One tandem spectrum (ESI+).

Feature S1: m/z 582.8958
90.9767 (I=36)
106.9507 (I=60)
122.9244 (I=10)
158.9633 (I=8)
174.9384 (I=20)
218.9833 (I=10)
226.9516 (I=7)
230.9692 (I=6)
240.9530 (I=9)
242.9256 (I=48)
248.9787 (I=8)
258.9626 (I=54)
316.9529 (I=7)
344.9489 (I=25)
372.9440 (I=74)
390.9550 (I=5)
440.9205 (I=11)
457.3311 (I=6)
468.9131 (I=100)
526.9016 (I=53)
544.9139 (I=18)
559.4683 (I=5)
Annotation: Reads as inorganic or metal-containing ion. RT = 0.9 min

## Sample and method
Species: Solanum lycopersicum
MS platform: Q Exactive
Preparation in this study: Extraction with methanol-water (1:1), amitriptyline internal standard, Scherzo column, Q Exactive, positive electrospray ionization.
Sample metadata: extract: methanol-water (1:1); method: Scherzo column, positive ESI, Q Exactive; material: Seedling; time: 2 days post planting
Title: Tomato Endophyte Positive Mode
Keywords: Tomato, Endophyte
MassIVE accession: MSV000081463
